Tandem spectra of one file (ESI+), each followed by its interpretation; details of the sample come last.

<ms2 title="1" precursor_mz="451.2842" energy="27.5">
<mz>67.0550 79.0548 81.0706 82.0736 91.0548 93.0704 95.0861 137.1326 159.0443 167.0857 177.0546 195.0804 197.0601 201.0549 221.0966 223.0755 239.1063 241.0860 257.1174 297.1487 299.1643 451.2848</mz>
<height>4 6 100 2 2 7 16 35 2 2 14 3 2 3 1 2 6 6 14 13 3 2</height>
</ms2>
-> Ion formula probably C29H39O4+.
Annotated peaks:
79.0548: C6H7+
81.0706: C6H9+
93.0704: C7H9+
95.0861: C7H11+
137.1326: C10H17+
177.0546: C10H9O3+
239.1063: C16H15O2+
241.0860: C15H13O3+
257.1174: C16H17O3+
297.1487: C19H21O3+
451.2848: C29H39O4+ precursor

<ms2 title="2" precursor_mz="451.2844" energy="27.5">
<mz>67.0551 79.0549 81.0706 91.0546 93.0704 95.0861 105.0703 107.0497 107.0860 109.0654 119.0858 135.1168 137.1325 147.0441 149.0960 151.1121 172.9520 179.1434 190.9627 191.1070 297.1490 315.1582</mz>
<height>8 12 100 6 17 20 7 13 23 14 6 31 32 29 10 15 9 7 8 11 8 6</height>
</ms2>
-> Ion formula probably C29H39O4+.
Annotated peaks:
67.0551: C5H7+
79.0549: C6H7+
81.0706: C6H9+
91.0546: C7H7+
93.0704: C7H9+
95.0861: C7H11+
105.0703: C8H9+
107.0497: C7H7O+
107.0860: C8H11+
109.0654: C7H9O+
119.0858: C9H11+
135.1168: C10H15+
137.1325: C10H17+
147.0441: C9H7O2+
149.0960: C10H13O+
151.1121: C10H15O+
179.1434: C12H19O+
191.1070: C12H15O2+
297.1490: C19H21O3+

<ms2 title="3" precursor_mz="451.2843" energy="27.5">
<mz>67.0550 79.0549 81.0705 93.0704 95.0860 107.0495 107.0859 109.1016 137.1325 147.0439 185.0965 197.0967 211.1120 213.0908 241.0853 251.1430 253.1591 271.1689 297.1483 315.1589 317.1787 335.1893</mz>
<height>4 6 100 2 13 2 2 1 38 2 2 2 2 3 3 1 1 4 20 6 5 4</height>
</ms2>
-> Ion formula probably C29H39O4+.
Annotated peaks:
67.0550: C5H7+
79.0549: C6H7+
81.0705: C6H9+
95.0860: C7H11+
137.1325: C10H17+
297.1483: C19H21O3+
315.1589: C19H23O4+

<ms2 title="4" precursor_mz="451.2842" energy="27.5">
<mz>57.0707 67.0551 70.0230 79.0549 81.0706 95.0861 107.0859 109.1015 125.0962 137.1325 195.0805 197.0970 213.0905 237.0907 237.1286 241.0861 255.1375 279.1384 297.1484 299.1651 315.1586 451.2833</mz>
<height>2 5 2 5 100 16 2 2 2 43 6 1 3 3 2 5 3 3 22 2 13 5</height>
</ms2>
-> Ion formula probably C29H39O4+.
Annotated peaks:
67.0551: C5H7+
79.0549: C6H7+
81.0706: C6H9+
95.0861: C7H11+
137.1325: C10H17+
195.0805: C14H11O+
241.0861: C15H13O3+
297.1484: C19H21O3+
315.1586: C19H23O4+
451.2833: C29H39O4+ precursor

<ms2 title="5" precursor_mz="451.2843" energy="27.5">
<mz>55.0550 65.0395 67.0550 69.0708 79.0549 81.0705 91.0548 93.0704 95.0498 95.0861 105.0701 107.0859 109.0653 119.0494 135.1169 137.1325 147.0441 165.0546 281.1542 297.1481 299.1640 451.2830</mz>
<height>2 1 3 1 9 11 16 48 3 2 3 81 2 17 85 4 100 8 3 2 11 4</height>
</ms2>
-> Ion formula probably C29H39O4+.
Annotated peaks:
79.0549: C6H7+
81.0705: C6H9+
91.0548: C7H7+
93.0704: C7H9+
107.0859: C8H11+
119.0494: C8H7O+
135.1169: C10H15+
147.0441: C9H7O2+
165.0546: C9H9O3+
299.1640: C19H23O3+
451.2830: C29H39O4+ precursor

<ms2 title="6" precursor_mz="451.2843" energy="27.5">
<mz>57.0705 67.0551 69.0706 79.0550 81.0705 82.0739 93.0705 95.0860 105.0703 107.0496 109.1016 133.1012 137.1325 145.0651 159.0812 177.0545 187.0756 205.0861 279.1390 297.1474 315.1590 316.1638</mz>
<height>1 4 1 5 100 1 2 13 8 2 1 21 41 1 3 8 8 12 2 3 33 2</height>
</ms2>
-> Ion formula probably C29H39O4+.
Annotated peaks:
67.0551: C5H7+
79.0550: C6H7+
81.0705: C6H9+
95.0860: C7H11+
105.0703: C8H9+
133.1012: C10H13+
137.1325: C10H17+
177.0545: C10H9O3+
187.0756: C12H11O2+
205.0861: C12H13O3+
315.1590: C19H23O4+

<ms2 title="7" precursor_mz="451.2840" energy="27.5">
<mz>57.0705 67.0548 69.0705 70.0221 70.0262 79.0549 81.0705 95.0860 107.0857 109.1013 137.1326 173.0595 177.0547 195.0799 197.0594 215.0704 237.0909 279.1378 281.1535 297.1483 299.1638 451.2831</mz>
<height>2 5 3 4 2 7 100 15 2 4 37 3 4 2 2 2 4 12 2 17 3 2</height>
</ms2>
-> Ion formula probably C29H39O4+.
Annotated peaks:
67.0548: C5H7+
79.0549: C6H7+
81.0705: C6H9+
95.0860: C7H11+
109.1013: C8H13+
137.1326: C10H17+
177.0547: C10H9O3+
279.1378: C19H19O2+
297.1483: C19H21O3+
451.2831: C29H39O4+ precursor

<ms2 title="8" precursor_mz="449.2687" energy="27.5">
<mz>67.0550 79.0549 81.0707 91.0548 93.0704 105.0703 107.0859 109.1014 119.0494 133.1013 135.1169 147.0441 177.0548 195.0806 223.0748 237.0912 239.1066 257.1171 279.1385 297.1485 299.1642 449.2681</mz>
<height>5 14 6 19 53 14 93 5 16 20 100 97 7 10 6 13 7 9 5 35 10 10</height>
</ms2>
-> Ion formula probably C29H37O4+.
Annotated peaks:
67.0550: C5H7+
79.0549: C6H7+
81.0707: C6H9+
91.0548: C7H7+
93.0704: C7H9+
105.0703: C8H9+
107.0859: C8H11+
109.1014: C8H13+
119.0494: C8H7O+
133.1013: C10H13+
135.1169: C10H15+
147.0441: C9H7O2+
177.0548: C10H9O3+
195.0806: C14H11O+
223.0748: C15H11O2+
237.0912: C16H13O2+
239.1066: C16H15O2+
257.1171: C16H17O3+
279.1385: C19H19O2+
297.1485: C19H21O3+
299.1642: C19H23O3+
449.2681: C29H37O4+ precursor

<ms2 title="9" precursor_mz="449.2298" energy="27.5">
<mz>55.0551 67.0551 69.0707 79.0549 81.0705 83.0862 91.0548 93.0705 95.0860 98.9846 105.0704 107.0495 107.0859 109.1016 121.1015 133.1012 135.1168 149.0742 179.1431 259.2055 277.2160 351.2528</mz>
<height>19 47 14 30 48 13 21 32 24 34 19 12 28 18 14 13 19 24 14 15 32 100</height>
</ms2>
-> Tentatively the lipid LPA 18:3;O (C21H37O8P, [M+H]+).
Annotated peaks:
55.0551: C4H7+
67.0551: C5H7+
69.0707: C5H9+
79.0549: C6H7+
81.0705: C6H9+
83.0862: C6H11+
91.0548: C7H7+
93.0705: C7H9+
95.0860: C7H11+
98.9846: H4O4P+
105.0704: C8H9+
107.0495: C7H7O+
107.0859: C8H11+
109.1016: C8H13+
121.1015: C9H13+
133.1012: C10H13+
135.1168: C10H15+
179.1431: C12H19O+
259.2055: C18H27O+
277.2160: C18H29O2+
351.2528: C21H35O4+ (H3PO4 lost)

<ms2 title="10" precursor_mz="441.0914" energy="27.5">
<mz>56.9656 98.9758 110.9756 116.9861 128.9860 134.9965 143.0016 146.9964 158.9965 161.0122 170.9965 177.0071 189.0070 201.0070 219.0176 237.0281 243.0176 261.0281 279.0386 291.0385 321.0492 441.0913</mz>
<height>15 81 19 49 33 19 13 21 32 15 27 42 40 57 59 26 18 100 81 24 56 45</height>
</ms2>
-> Likely metal adduct ion.

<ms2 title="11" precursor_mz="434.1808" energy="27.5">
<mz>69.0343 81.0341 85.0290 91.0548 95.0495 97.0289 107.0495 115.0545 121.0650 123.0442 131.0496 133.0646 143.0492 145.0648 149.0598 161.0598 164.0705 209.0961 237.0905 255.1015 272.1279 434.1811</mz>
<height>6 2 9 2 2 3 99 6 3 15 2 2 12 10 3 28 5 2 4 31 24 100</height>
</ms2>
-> [M+H]+ of C22H27NO8; a weak lead is OCC1OC(Oc2ccc(CC3NCCc4cc(O)c(O)cc43)cc2)C(O)C(O)C1O or something close to it.
Candidates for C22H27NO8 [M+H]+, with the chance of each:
OCC1OC(Oc2ccc(CC3NCCc4cc(O)c(O)cc43)cc2)C(O)C(O)C1O (52%)
none of these (48%)
Annotated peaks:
69.0343: C4H5O+
85.0290: C4H5O2+
107.0495: C7H7O+
115.0545: C9H7+
123.0442: C7H7O2+
143.0492: C10H7O+
145.0648: C10H9O+
161.0598: C10H9O2+
164.0705: C9H10NO2+
255.1015: C16H15O3+
272.1279: C16H18NO3+
434.1811: C22H28NO8+ precursor

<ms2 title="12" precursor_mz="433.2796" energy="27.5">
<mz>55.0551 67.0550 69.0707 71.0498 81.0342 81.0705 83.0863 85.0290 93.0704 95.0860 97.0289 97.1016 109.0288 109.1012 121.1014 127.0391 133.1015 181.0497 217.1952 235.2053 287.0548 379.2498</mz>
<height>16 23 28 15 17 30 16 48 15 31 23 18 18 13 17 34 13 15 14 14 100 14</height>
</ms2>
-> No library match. No confident formula. By mass alone: 133.1015 C10H13+, 127.0391 C6H7O3+, 121.1014 C9H13+, 109.1012 C8H13+, 109.0288 C6H5O2+, 97.1016 C7H13+, 97.0289 C5H5O2+, 95.0860 C7H11+, 93.0704 C7H9+, 85.0290 C4H5O2+, 81.0705 C6H9+, 81.0342 C5H5O+.

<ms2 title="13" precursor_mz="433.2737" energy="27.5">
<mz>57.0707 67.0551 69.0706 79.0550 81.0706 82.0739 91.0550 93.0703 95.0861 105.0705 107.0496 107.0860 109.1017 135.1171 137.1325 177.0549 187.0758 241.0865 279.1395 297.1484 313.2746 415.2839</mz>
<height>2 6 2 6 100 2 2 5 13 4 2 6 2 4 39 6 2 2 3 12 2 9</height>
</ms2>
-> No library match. Candidate ion formulas, none certain: C29H37O3+, score 0.83. Assuming C29H37O3+: main product ions: 297.1484 C19H21O3+, 177.0549 C10H9O3+, 137.1325 C10H17+, 135.1171 C10H15+, 107.0860 C8H11+, 95.0861 C7H11+, 93.0703 C7H9+, 81.0706 C6H9+, 79.0550 C6H7+, 67.0551 C5H7+.

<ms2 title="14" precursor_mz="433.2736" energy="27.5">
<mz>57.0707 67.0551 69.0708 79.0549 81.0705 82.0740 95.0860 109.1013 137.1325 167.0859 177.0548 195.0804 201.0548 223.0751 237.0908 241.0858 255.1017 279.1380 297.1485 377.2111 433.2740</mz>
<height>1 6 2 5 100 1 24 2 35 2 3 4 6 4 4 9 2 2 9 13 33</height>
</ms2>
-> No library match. Candidate ion formulas, none certain: C29H37O3+, score 0.84. Assuming C29H37O3+: main product ions: 377.2111 C25H29O3+, 297.1485 C19H21O3+, 241.0858 C15H13O3+, 223.0751 C15H11O2+, 201.0548 C12H9O3+, 137.1325 C10H17+, 95.0860 C7H11+, 81.0705 C6H9+, 79.0549 C6H7+, 67.0551 C5H7+. Losses from the precursor: C4H8 to 377.2111.

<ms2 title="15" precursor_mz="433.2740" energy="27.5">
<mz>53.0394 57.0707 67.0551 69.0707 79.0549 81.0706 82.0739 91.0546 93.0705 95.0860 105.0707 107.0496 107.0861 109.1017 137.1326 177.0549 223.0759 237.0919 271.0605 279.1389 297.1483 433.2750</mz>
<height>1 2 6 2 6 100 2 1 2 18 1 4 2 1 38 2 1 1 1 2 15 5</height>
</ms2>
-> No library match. Candidate ion formulas, none certain: C29H37O3+, score 0.81. Assuming C29H37O3+: fragments: 297.1483 C19H21O3+, 137.1326 C10H17+, 95.0860 C7H11+, 81.0706 C6H9+, 79.0549 C6H7+, 67.0551 C5H7+.

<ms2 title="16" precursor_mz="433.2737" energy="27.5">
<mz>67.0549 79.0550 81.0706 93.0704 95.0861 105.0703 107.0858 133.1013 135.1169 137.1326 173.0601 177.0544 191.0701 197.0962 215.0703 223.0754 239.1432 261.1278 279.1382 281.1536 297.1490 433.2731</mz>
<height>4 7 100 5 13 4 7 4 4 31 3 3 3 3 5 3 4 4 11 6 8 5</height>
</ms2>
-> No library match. Candidate ion formulas, none certain: C29H37O3+, score 0.87. Assuming C29H37O3+: peaks explained: 297.1490 C19H21O3+, 281.1536 C19H21O2+, 279.1382 C19H19O2+, 215.0703 C13H11O3+, 137.1326 C10H17+, 135.1169 C10H15+, 107.0858 C8H11+, 95.0861 C7H11+, 93.0704 C7H9+, 81.0706 C6H9+, 79.0550 C6H7+, 67.0549 C5H7+.

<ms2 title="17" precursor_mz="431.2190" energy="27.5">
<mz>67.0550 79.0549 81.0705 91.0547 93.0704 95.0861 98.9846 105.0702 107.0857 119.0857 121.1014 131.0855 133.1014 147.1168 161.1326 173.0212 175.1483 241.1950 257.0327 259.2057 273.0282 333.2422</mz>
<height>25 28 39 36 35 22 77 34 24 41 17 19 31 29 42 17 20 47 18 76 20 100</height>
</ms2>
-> Likely the lipid LPA 18:4 (C21H35O7P, [M+H]+).
Annotated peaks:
67.0550: C5H7+
79.0549: C6H7+
81.0705: C6H9+
91.0547: C7H7+
93.0704: C7H9+
95.0861: C7H11+
98.9846: H4O4P+
105.0702: C8H9+
107.0857: C8H11+
119.0857: C9H11+
121.1014: C9H13+
131.0855: C10H11+
133.1014: C10H13+
147.1168: C11H15+
161.1326: C12H17+
173.0212: C3H10O6P+
175.1483: C13H19+
241.1950: C18H25+
259.2057: C18H27O+
333.2422: C21H33O3+ (H3PO4 lost)

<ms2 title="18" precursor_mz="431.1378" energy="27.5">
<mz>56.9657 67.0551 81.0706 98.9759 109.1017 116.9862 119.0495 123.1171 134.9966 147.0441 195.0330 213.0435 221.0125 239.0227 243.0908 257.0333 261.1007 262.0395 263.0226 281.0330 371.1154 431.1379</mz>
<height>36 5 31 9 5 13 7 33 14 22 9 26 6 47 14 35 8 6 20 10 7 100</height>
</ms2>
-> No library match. No confident formula. By mass alone: 123.1171 C9H15+, 109.1017 C8H13+, 81.0706 C6H9+.

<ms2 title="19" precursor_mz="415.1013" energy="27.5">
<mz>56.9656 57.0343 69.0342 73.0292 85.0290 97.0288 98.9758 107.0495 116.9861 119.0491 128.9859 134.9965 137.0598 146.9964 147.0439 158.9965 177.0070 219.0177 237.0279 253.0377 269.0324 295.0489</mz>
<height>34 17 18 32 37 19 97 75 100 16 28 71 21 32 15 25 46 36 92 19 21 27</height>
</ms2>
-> Probably not a sample metabolite as such: calcium adduct ion, CaC12H25NO12+.

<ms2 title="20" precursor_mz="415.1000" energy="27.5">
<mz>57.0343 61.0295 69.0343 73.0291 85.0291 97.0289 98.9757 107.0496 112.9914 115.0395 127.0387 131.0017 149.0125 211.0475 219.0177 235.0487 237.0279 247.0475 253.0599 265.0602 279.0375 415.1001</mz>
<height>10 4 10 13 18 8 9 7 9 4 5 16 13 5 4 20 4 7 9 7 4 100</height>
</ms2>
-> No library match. No confident formula. By mass alone: 127.0387 C6H7O3+, 115.0395 C5H7O3+, 107.0496 C7H7O+, 97.0289 C5H5O2+.

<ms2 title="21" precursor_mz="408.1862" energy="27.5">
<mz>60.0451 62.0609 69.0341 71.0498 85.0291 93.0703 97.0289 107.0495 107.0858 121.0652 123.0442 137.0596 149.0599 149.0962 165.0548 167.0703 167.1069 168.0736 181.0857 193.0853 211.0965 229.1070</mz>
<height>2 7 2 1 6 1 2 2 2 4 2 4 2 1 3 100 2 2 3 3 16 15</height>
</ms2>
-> [M+NH4]+ of C17H26O10; a weak lead is COc1cc(CC(O)CO)cc(OC)c1OC1OC(CO)C(O)C(O)C1O or something close to it.
Candidates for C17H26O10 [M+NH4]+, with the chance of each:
COc1cc(CC(O)CO)cc(OC)c1OC1OC(CO)C(O)C(O)C1O (51%)
Todatriol glucoside, COc1cc(CC(O)COC2OC(CO)C(O)C(O)C2O)cc(O)c1OC (10%)
COc1cc(CC(O)COC2OC(CO)C(O)C(O)C2O)cc(OC)c1O (6%)
none of these (33%)
Annotated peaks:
85.0291: C4H5O2+
167.0703: C9H11O3+
211.0965: C11H15O4+
229.1070: C11H17O5+

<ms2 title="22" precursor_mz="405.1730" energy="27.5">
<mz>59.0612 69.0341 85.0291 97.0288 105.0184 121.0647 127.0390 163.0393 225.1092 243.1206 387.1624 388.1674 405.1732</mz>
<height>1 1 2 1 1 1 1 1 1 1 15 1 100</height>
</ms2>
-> Ion formula probably C16H30NaO10+.
Annotated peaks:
69.0341: C4H5O+
85.0291: C4H5O2+
121.0647: C8H9O+
127.0390: C6H7O3+
163.0393: C9H7O3+
225.1092: C10H18NaO4+
243.1206: C10H20NaO5+
387.1624: C16H28NaO9+ (H2O lost)
405.1732: C16H30NaO10+ precursor

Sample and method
Organism listed for the study: Michelia maudiae
MS platform: Q Exactive
Data set: Reference metabolome of Michelia maudiae, several tissues, redundant spectra removed
